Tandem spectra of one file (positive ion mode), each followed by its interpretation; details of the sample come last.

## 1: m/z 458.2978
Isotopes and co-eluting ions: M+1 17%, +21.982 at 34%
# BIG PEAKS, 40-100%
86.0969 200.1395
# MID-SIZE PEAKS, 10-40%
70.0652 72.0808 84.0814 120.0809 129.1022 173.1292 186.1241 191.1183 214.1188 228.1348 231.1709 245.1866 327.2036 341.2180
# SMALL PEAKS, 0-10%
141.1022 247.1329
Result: Likely formula C21H39N5O6 ([M+H]+, ion C21H40N5O6+). tR 539 s. Energy setting: 30.
Annotated peaks: 341.2180 C16H29N4O4+ | 327.2036 C15H27N4O4+ | 247.1329 C15H19O3+ | 245.1866 C12H25N2O3+ | 231.1709 C11H23N2O3+ | 228.1348 C10H18N3O3+ | 214.1188 C9H16N3O3+ | 200.1395 C9H18N3O2+ | 191.1183 C11H15N2O+ | 186.1241 C8H16N3O2+ | 173.1292 C8H17N2O2+ | 141.1022 C7H13N2O+ | 129.1022 C6H13N2O+ | 120.0809 C8H10N+ | 86.0969 C5H12N+ | 84.0814 C5H10N+ | 72.0808 C4H10N+ | 70.0652 C4H8N+

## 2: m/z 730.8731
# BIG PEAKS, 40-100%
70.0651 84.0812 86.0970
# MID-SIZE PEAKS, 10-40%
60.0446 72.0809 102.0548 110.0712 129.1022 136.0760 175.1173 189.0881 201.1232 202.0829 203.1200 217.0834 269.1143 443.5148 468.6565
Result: Small ions: 136.0760 C8H10NO+, 129.1022 C6H13N2O+, 110.0712 C5H8N3+, 102.0548 C4H8NO2+, 86.0970 C5H12N+, 84.0812 C5H10N+, 72.0809 C4H10N+, 70.0651 C4H8N+, 60.0446 C2H6NO+. Possible markers: 136.0760 (tyrosine immonium), 110.0712 (histidine immonium), 86.0970 (leucine or isoleucine immonium). Formula: undetermined. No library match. The spectrum may be mixed. tR 540 s. Energy setting: 30.

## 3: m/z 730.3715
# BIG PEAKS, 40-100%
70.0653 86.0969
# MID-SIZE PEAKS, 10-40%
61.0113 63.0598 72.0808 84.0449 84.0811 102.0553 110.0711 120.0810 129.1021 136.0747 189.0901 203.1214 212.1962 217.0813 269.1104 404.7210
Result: Small ions: 129.1021 C6H13N2O+, 120.0810 C8H10N+, 110.0711 C5H8N3+, 102.0553 C4H8NO2+, 86.0969 C5H12N+, 84.0811 C5H10N+, 84.0449 C4H6NO+, 72.0808 C4H10N+, 70.0653 C4H8N+. Possible markers: 120.0810 (phenylalanine immonium), 110.0711 (histidine immonium), 86.0969 (leucine or isoleucine immonium). Formula: undetermined. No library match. The spectrum may be mixed. tR 540 s. Energy setting: 30.

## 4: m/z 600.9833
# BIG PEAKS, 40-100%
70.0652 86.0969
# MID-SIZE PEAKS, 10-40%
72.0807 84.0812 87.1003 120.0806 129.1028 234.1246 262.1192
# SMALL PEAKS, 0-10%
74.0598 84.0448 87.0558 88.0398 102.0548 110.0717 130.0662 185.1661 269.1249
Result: Small ions: 129.1028 C6H13N2O+, 120.0806 C8H10N+, 110.0717 C5H8N3+, 102.0548 C4H8NO2+, 88.0398 C3H6NO2+, 87.0558 C3H7N2O+, 86.0969 C5H12N+, 84.0812 C5H10N+, 84.0448 C4H6NO+, 74.0598 C3H8NO+, 72.0807 C4H10N+, 70.0652 C4H8N+. Possible markers: 120.0806 (phenylalanine immonium), 86.0969 (leucine or isoleucine immonium), 84.0812 (lysine or pipecolate immonium). Formula: undetermined. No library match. The spectrum may be mixed. tR 540 s. Energy setting: 30.

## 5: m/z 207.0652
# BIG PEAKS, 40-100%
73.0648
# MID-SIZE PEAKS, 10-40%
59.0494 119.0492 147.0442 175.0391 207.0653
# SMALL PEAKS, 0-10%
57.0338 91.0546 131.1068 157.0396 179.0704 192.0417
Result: The ion is C11H11O4+. The spectrum may be mixed. tR 541 s. Energy setting: 30.

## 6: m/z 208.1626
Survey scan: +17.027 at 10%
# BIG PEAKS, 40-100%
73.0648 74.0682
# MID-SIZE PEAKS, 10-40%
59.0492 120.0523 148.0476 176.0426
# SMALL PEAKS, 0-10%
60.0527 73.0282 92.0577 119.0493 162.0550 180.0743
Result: The ion is C10H23O4+. What was isolated is the M+1 isotope of that ion. tR 541 s. Energy setting: 30.

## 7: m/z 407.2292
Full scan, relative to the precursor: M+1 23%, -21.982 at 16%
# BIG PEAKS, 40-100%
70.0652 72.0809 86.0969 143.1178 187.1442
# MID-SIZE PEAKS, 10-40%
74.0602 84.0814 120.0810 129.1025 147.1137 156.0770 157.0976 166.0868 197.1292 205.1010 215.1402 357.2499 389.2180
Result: Ion formula probably C20H31N4O5+. tR 541 s. Energy setting: 30.
Ranked candidates for C20H30N4O5 [M+H]+: CC(NC(=O)C(C)NC(=O)C(N)C(C)C)C(=O)NC(Cc1ccccc1)C(=O)O 0.14 | Leu-Gln-Phe, CC(C)CC(N)C(=O)NC(CCC(N)=O)C(=O)NC(Cc1ccccc1)C(=O)O 0.12 | Gln-Ile-Phe, CCC(C)C(NC(=O)C(N)CCC(N)=O)C(=O)NC(Cc1ccccc1)C(=O)O 0.04 | not listed 0.70
Annotated peaks: 389.2180 C20H29N4O4+ (H2O lost) | 215.1402 C10H19N2O3+ | 205.1010 C16H13+ | 197.1292 C10H17N2O2+ | 187.1442 C9H19N2O2+ | 166.0868 C9H12NO2+ | 157.0976 C7H13N2O2+ | 156.0770 C6H10N3O2+ | 147.1137 C6H15N2O2+ | 143.1178 C7H15N2O+ | 129.1025 C6H13N2O+ | 120.0810 C8H10N+ | 86.0969 C5H12N+ | 84.0814 C5H10N+ | 74.0602 C3H8NO+ | 72.0809 C4H10N+ | 70.0652 C4H8N+

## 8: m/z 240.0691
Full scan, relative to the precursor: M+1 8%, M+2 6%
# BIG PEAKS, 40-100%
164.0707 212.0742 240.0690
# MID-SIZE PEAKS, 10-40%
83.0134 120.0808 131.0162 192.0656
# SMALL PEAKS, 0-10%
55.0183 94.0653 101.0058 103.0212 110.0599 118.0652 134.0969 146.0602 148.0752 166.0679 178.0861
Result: Ion formula probably C11H14NO3S+. tR 542 s. Energy setting: 30.
Ranked candidates for C11H13NO3S [M+H]+: CSCCC1C(=O)OCc2ccc(C=O)n21 0.10 | not listed 0.90
Annotated peaks: 240.0690 C11H14NO3S+ (precursor) | 212.0742 C10H14NO2S+ (CO lost) | 192.0656 C10H10NO3+ (CH4S lost) | 178.0861 C10H12NO2+ (CH2OS lost) | 166.0679 C9H12NS+ (C2H2O3 lost) | 164.0707 C9H10NO2+ (C2H4OS lost) | 131.0162 C5H7O2S+ | 120.0808 C8H10N+ | 110.0599 C6H8NO+ | 83.0134 C4H3O2+

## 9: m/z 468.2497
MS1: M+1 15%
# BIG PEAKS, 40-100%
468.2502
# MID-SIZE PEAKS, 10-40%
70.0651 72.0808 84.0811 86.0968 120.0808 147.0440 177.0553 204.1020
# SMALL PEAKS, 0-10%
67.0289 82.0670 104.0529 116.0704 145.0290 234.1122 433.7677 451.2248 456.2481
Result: [M+H]+ of C26H33N3O5; a weak lead is COc1cc(C=CC(=O)N(CCCCN)CCCNC(=O)C=Cc2ccc(O)cc2)ccc1O or something close to it. tR 543 s. Energy setting: 30.
Ranked candidates for C26H33N3O5 [M+H]+: COc1cc(C=CC(=O)N(CCCCN)CCCNC(=O)C=Cc2ccc(O)cc2)ccc1O 0.08 | COc1cc(C=CC(=O)NCCCCNCCCNC(=O)C=Cc2ccc(O)cc2)ccc1O 0.07 | COc1cc(C=CC(=O)NCCCN(CCCCN)C(=O)C=Cc2ccc(O)cc2)ccc1O 0.06 | COc1cc(C=CC(=O)NCCCNCCCCNC(=O)C=Cc2ccc(O)cc2)ccc1O 0.06 | not listed 0.73
Annotated peaks: 468.2502 C26H34N3O5+ (precursor) | 234.1122 C13H16NO3+ | 204.1020 C12H14NO2+ | 177.0553 C10H9O3+ | 147.0440 C9H7O2+ | 145.0290 C9H5O2+ | 120.0808 C8H10N+ | 116.0704 C5H10NO2+ | 86.0968 C5H12N+ | 84.0811 C5H10N+ | 72.0808 C4H10N+ | 70.0651 C4H8N+ | 67.0289 C3H3N2+

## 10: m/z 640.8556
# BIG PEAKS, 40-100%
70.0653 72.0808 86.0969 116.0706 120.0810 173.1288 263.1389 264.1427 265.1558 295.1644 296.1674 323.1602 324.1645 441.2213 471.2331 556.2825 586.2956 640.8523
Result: Small ions: 173.1288 C8H17N2O2+, 120.0810 C8H10N+, 116.0706 C5H10NO2+, 86.0969 C5H12N+, 72.0808 C4H10N+, 70.0653 C4H8N+. Possible markers: 120.0810 (phenylalanine immonium), 86.0969 (leucine or isoleucine immonium), 70.0653 (proline immonium). Formula: undetermined. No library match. The spectrum may be mixed. tR 544 s. Energy setting: 30.

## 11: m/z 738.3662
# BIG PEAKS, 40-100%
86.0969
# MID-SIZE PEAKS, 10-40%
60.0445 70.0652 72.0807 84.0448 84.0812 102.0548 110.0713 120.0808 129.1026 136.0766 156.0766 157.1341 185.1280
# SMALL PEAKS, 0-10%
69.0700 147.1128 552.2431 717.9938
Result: Small ions: 157.1341 C8H17N2O+, 156.0766 C6H10N3O2+, 147.1128 C6H15N2O2+, 129.1026 C6H13N2O+, 120.0808 C8H10N+, 110.0713 C5H8N3+, 102.0548 C4H8NO2+, 86.0969 C5H12N+, 84.0812 C5H10N+, 84.0448 C4H6NO+, 72.0807 C4H10N+, 70.0652 C4H8N+, 69.0700 C5H9+, 60.0445 C2H6NO+. Possible markers: 120.0808 (phenylalanine immonium), 110.0713 (histidine immonium), 86.0969 (leucine or isoleucine immonium). Formula: undetermined. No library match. The spectrum may be mixed. tR 544 s. Energy setting: 30.

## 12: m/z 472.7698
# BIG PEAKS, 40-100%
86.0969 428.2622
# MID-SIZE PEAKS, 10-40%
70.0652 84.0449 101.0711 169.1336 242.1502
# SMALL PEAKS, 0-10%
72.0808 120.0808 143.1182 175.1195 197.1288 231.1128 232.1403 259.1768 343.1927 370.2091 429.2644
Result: Reads as multiply charged ion. This ion alone may not settle the call. The spectrum may be mixed. tR 544 s. Energy setting: 30.

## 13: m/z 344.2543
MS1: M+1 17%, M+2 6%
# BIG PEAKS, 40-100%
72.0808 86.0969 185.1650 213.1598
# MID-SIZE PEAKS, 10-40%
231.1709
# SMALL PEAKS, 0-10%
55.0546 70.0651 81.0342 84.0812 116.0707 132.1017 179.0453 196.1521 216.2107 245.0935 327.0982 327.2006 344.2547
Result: [M+H]+ of C17H33N3O4; a weak lead is Val-Leu-Ile, CCC(C)C(NC(=O)C(CC(C)C)NC(=O)C(N)C(C)C)C(=O)O or something close to it. tR 545 s. Energy setting: 30.
Ranked candidates for C17H33N3O4 [M+H]+: Val-Ile-Ile, CCC(C)C(NC(=O)C(NC(=O)C(N)C(C)C)C(C)CC)C(=O)O 0.06 | Val-Ile-Leu, CCC(C)C(NC(=O)C(N)C(C)C)C(=O)NC(CC(C)C)C(=O)O 0.04 | Val-Leu-Ile, CCC(C)C(NC(=O)C(CC(C)C)NC(=O)C(N)C(C)C)C(=O)O 0.03 | not listed 0.87
Annotated peaks: 344.2547 C17H34N3O4+ (precursor) | 231.1709 C11H23N2O3+ | 213.1598 C11H21N2O2+ | 185.1650 C10H21N2O+ | 132.1017 C6H14NO2+ | 86.0969 C5H12N+ | 72.0808 C4H10N+

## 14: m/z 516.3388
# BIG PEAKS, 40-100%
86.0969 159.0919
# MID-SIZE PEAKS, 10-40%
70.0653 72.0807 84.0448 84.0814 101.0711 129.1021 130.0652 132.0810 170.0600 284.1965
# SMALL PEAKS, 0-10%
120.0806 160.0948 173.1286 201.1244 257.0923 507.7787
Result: Ion formula probably C24H46N5O7+. The call may need more than this one scan. The spectrum may be mixed. tR 546 s. Energy setting: 30.
Annotated peaks: 284.1965 C14H26N3O3+ | 257.0923 C14H13N2O3+ | 201.1244 C9H17N2O3+ | 173.1286 C8H17N2O2+ | 170.0600 C11H8NO+ | 159.0919 C10H11N2+ | 132.0810 C9H10N+ | 130.0652 C9H8N+ | 129.1021 C6H13N2O+ | 120.0806 C8H10N+ | 101.0711 C4H9N2O+ | 86.0969 C5H12N+ | 84.0814 C5H10N+ | 84.0448 C4H6NO+ | 72.0807 C4H10N+ | 70.0653 C4H8N+

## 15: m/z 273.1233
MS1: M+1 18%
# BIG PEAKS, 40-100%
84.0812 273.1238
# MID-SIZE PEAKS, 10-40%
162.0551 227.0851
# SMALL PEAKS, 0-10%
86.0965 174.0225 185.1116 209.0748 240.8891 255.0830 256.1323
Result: Ion formula probably C15H17N2O3+. tR 547 s. Energy setting: 30.
Ranked candidates for C15H16N2O3 [M+H]+: N-(2-oxochromen-6-yl)piperidine-2-carboxamide, O=C(Nc1ccc2oc(=O)ccc2c1)C1CCCCN1 0.07 | 1-oxo-2-[(3S)-2-oxoazepan-3-yl]-3H-isoindole-4-carbaldehyde, O=Cc1cccc2c1CN(C1CCCCNC1=O)C2=O 0.04 | 4-methyl-2-[(3S)-2-oxoazepan-3-yl]isoindole-1,3-dione, Cc1cccc2c1C(=O)N(C1CCCCNC1=O)C2=O 0.03 | not listed 0.86
Annotated peaks: 273.1238 C15H17N2O3+ (precursor) | 162.0551 C9H8NO2+ | 86.0965 C5H12N+ | 84.0812 C5H10N+

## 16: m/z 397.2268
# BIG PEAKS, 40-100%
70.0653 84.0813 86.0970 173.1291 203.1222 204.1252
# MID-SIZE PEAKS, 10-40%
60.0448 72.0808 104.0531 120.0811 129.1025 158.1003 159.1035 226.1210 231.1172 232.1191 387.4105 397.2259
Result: Small ions: 173.1291 C8H17N2O2+, 129.1025 C6H13N2O+, 120.0811 C8H10N+, 86.0970 C5H12N+, 84.0813 C5H10N+, 72.0808 C4H10N+, 70.0653 C4H8N+, 60.0448 C2H6NO+. Possible markers: 120.0811 (phenylalanine immonium), 86.0970 (leucine or isoleucine immonium), 84.0813 (lysine or pipecolate immonium). Formula: undetermined. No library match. The spectrum may be mixed. tR 549 s. Energy setting: 30.

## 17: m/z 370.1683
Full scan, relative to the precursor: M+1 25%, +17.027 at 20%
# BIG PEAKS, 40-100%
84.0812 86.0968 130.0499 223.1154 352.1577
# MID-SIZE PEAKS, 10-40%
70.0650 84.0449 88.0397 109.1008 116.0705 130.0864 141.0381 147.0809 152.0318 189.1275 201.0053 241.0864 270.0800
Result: Neutral losses: H2O to 352.1577. Tentative formulas, best first: C18H28NO5S+, score 0.90. If right, neutral C18H27NO5S, [M+H]+. Assuming C18H28NO5S+: fragment formulas: 352.1577 C18H26NO4S+, 270.0800 C12H16NO4S+, 241.0864 C15H13O3+, 223.1154 C13H19OS+, 189.1275 C13H17O+, 147.0809 C10H11O+, 130.0864 C6H12NO2+, 130.0499 C5H8NO3+, 116.0705 C5H10NO2+, 109.1008 C8H13+, 88.0397 C3H6NO2+, 86.0968 C5H12N+, 84.0812 C5H10N+, 84.0449 C4H6NO+, 70.0650 C4H8N+. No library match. tR 551 s. Energy setting: 30.

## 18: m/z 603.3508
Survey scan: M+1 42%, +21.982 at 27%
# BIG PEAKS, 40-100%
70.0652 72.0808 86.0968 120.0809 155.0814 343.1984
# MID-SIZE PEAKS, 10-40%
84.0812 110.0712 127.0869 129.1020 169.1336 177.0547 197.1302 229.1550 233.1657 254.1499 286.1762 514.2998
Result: Small ions: 169.1336 C9H17N2O+, 155.0814 C7H11N2O2+, 129.1020 C6H13N2O+, 127.0869 C6H11N2O+, 120.0809 C8H10N+, 110.0712 C5H8N3+, 86.0968 C5H12N+, 84.0812 C5H10N+, 72.0808 C4H10N+, 70.0652 C4H8N+. Possible markers: 120.0809 (phenylalanine immonium), 110.0712 (histidine immonium), 86.0968 (leucine or isoleucine immonium). Tentative formulas, best first: C30H47N6O7+, score 0.17. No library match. tR 552 s. Energy setting: 30.

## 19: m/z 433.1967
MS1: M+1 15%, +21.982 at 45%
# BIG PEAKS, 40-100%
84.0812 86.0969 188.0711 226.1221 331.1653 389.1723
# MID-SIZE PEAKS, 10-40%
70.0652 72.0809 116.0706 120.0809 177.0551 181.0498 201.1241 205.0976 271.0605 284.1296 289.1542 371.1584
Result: Small ions: 120.0809 C8H10N+, 116.0706 C5H10NO2+, 86.0969 C5H12N+, 84.0812 C5H10N+, 72.0809 C4H10N+, 70.0652 C4H8N+. Possible markers: 120.0809 (phenylalanine immonium), 86.0969 (leucine or isoleucine immonium), 84.0812 (lysine or pipecolate immonium). Formula: undetermined. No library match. tR 553 s. Energy setting: 30.

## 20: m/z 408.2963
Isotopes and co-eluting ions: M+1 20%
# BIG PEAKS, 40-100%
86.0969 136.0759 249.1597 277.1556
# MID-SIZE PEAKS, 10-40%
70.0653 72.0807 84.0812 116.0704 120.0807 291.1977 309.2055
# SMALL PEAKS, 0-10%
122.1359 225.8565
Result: Small ions: 136.0759 C8H10NO+, 120.0807 C8H10N+, 116.0704 C5H10NO2+, 86.0969 C5H12N+, 84.0812 C5H10N+, 72.0807 C4H10N+, 70.0653 C4H8N+. Possible markers: 136.0759 (tyrosine immonium), 86.0969 (leucine or isoleucine immonium), 84.0812 (lysine or pipecolate immonium). Formula: undetermined. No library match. tR 555 s. Energy setting: 30.

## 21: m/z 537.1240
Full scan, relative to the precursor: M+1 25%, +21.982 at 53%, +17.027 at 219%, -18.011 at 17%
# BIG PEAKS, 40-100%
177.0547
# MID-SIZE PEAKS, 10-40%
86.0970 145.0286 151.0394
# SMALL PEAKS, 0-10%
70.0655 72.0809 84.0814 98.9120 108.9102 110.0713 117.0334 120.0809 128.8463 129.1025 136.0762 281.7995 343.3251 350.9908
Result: Small ions: 129.1025 C6H13N2O+, 120.0809 C8H10N+, 86.0970 C5H12N+, 72.0809 C4H10N+, 70.0655 C4H8N+. Possible markers: 86.0970 (leucine or isoleucine immonium). Formula: undetermined. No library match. tR 557 s. Energy setting: 30.

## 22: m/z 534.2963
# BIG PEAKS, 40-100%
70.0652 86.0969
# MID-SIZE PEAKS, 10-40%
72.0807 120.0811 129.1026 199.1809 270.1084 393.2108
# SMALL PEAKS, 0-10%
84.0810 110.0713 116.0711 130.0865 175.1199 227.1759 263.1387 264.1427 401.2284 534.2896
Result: Ion formula probably C31H40N3O5+. This ion alone may not settle the call. The spectrum may be mixed. tR 558 s. Energy setting: 30.
Annotated peaks: 270.1084 C11H16N3O5+ | 263.1387 C14H19N2O3+ | 227.1759 C12H23N2O2+ | 199.1809 C11H23N2O+ | 130.0865 C6H12NO2+ | 129.1026 C6H13N2O+ | 120.0811 C8H10N+ | 116.0711 C5H10NO2+ | 110.0713 C5H8N3+ | 86.0969 C5H12N+ | 84.0810 C5H10N+ | 72.0807 C4H10N+ | 70.0652 C4H8N+

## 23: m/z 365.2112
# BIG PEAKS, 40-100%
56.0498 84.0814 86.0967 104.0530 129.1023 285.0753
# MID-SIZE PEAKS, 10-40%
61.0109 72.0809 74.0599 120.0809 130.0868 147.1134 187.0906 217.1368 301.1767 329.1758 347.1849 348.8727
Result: Small ions: 147.1134 C6H15N2O2+, 130.0868 C6H12NO2+, 129.1023 C6H13N2O+, 120.0809 C8H10N+, 86.0967 C5H12N+, 84.0814 C5H10N+, 74.0599 C3H8NO+, 72.0809 C4H10N+, 56.0498 C3H6N+. Possible markers: 86.0967 (leucine or isoleucine immonium), 84.0814 (lysine or pipecolate immonium). Formula: undetermined. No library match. The spectrum may be mixed. tR 558 s. Energy setting: 30.

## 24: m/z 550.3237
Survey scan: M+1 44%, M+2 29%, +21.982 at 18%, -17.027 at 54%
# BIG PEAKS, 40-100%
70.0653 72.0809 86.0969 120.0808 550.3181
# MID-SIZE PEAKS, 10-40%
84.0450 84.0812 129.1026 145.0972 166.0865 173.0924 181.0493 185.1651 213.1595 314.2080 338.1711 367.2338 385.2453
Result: Likely formula C27H43N5O7 ([M+H]+, ion C27H44N5O7+). tR 559 s. Energy setting: 30.
Annotated peaks: 550.3181 C27H44N5O7+ (precursor) | 385.2453 C18H33N4O5+ | 367.2338 C18H31N4O4+ | 338.1711 C16H24N3O5+ | 314.2080 C15H28N3O4+ | 213.1595 C11H21N2O2+ | 185.1651 C10H21N2O+ | 181.0493 C9H9O4+ | 173.0924 C7H13N2O3+ | 166.0865 C9H12NO2+ | 145.0972 C6H13N2O2+ | 129.1026 C6H13N2O+ | 120.0808 C8H10N+ | 86.0969 C5H12N+ | 84.0812 C5H10N+ | 84.0450 C4H6NO+ | 72.0809 C4H10N+ | 70.0653 C4H8N+

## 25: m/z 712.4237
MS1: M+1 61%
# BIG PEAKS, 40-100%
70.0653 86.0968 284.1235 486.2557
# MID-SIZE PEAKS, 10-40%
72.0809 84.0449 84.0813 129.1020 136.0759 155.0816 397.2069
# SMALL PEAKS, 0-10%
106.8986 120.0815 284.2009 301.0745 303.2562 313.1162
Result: Likely formula C33H57N7O10 ([M+H]+, ion C33H58N7O10+). tR 564 s. Energy setting: 30.
Annotated peaks: 486.2557 C21H36N5O8+ | 397.2069 C17H33O10+ | 284.2009 C19H26NO+ | 284.1235 C12H18N3O5+ | 155.0816 C7H11N2O2+ | 136.0759 C8H10NO+ | 129.1020 C6H13N2O+ | 120.0815 C8H10N+ | 86.0968 C5H12N+ | 84.0813 C5H10N+ | 84.0449 C4H6NO+ | 72.0809 C4H10N+ | 70.0653 C4H8N+

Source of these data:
MS platform: Thermo Q Exactive Orbitrap
Preparation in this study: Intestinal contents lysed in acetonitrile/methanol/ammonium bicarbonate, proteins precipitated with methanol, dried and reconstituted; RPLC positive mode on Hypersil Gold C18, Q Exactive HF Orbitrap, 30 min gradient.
Run type: pooled QC
Sample metadata: chromatography: Reversed phase; Thermo Hypersil GOLD aQ (100 x 2.1mm,1.9um); material: Feces
Title: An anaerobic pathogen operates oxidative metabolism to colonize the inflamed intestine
